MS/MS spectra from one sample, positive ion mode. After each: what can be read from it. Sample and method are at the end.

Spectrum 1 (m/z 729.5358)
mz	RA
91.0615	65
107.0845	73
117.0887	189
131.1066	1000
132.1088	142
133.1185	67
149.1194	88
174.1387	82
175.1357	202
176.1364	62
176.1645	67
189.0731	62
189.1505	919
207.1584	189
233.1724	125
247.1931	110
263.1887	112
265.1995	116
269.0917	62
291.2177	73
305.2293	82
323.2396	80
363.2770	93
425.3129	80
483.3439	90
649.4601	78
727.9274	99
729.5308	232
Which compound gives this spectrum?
Best ion formula, uncertain: C37H77O13+. (p = 0.60). RT = 6.3 min.
Peak assignments: 107.0845 = C8H11+; 131.1066 = C7H15O2+; 189.1505 = C10H21O3+; 207.1584 = C10H23O4+; 233.1724 = C12H25O4+; 247.1931 = C13H27O4+; 265.1995 = C13H29O5+; 291.2177 = C15H31O5+; 363.2770 = C19H39O6+; 425.3129 = C21H45O8+; 649.4601 = C34H65O11+ (C3H12O2 lost); 729.5308 = C37H77O13+ (precursor)
Structure candidates for C37H76O13 [M+H]+, most likely first: COC(C)COC(C)COC(C)COC(C)COC(C)COC(C)COC(C)COC(C)COC(C)COC(C)COC(C)COOC(C)C (0.38); COCCCOCCCOCCCOCCCOCCCOCCCOCCCOCCCOCCCOCCCOCCCOCCCO (0.11); COC(C)COC(C)COC(C)COC(C)COC(C)COC(C)COC(C)COC(C)COC(C)COC(C)COC(C)COC(C)CO (0.05); not listed (0.46)

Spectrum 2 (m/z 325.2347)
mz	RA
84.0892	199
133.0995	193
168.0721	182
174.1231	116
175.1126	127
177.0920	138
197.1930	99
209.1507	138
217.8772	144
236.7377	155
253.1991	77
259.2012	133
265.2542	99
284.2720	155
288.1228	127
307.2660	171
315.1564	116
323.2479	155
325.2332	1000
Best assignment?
Ion formula C17H34NaO4+; adduct and structure open. Another ion of the same compound would help confirm this. RT = 6.4 min

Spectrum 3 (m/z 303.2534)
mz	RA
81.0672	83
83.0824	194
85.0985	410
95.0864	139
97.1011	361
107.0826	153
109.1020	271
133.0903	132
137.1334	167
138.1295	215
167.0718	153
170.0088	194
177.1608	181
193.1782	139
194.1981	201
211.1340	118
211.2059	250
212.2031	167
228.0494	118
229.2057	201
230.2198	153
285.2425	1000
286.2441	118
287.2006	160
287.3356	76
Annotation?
Tentatively the lipid MG 14:0 (C17H34O4, [M+H]+). Much of the strong signal is not assigned to this ion. RT = 6.5 min

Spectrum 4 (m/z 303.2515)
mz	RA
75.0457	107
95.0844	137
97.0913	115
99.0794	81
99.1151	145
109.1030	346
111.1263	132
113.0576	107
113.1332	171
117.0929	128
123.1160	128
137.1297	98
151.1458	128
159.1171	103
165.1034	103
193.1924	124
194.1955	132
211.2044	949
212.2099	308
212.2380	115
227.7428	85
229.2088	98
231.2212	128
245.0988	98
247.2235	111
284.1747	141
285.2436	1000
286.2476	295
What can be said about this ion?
Likely the lipid MG 14:0 (C17H34O4, [M+H]+). (p = 0.75). RT = 6.5 min.
Peak assignments: 75.0457 = C3H7O2+; 95.0844 = C7H11+; 99.0794 = C6H11O+; 99.1151 = C7H15+; 109.1030 = C8H13+; 113.1332 = C8H17+; 117.0929 = C6H13O2+; 123.1160 = C9H15+; 159.1171 = C12H15+; 211.2044 = C14H27O+ (C3H8O3 lost); 285.2436 = C17H33O3+ (H2O lost)

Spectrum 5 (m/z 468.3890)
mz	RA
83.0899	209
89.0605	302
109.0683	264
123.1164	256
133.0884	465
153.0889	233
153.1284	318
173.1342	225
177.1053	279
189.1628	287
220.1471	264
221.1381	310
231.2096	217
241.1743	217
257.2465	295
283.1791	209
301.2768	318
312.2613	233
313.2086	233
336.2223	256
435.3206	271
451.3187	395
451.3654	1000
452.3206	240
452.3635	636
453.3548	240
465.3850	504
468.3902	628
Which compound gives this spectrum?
Ion formula C24H54NO7+; adduct and structure open. This scan alone may not settle the call. RT = 6.7 min

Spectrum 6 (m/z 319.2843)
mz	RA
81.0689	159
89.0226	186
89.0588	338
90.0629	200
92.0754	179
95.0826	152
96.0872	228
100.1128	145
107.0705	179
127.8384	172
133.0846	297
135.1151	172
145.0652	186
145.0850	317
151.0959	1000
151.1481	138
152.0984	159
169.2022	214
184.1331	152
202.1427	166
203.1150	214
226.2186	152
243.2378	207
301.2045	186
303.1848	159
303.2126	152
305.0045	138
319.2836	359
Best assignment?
Ion formula C18H39O4+; adduct and structure open. This scan alone may not settle the call. RT = 6.7 min

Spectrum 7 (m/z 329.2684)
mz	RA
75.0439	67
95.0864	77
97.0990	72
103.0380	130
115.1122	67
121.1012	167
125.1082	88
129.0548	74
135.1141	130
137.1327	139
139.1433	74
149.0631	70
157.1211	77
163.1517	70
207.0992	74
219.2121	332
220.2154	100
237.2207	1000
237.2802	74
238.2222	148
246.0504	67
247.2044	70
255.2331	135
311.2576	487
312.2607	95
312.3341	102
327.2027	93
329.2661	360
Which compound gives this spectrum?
Tentatively the lipid MG 16:1 (C19H36O4, [M+H]+). (p = 0.59). RT = 6.7 min.
Peak assignments: 75.0439 = C3H7O2+; 95.0864 = C7H11+; 103.0380 = C4H7O3+; 115.1122 = C7H15O+; 121.1012 = C9H13+; 129.0548 = C6H9O3+; 137.1327 = C10H17+; 157.1211 = C9H17O2+; 219.2121 = C16H27+; 237.2207 = C16H29O+ (C3H8O3 lost); 247.2044 = C17H27O+ (C2H10O3 lost); 255.2331 = C16H31O2+ (C3H6O2 lost); 311.2576 = C19H35O3+ (H2O lost); 329.2661 = C19H37O4+ (precursor)

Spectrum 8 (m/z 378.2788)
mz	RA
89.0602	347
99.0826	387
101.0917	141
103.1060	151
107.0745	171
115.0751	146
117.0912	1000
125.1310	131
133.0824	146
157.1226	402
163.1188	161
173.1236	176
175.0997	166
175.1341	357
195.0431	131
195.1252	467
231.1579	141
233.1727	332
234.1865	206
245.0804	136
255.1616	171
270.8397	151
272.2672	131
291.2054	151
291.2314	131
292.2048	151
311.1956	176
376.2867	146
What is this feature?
Low-mass fragments fit 125.1310 C9H17+, 89.0602 C4H9O2+. Often a marker: 89.0602 (polyethylene glycol unit); isomers are possible. No formula scored well. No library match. RT = 6.8 min

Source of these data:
Species: Homo sapiens
MS platform: maXis
Sample: material: skin swab, armpit; clinical group: healthy; time: Week 9; method: reverse phase C18, positive ESI, Maxis Impact II
Title: Lululemon clothes study
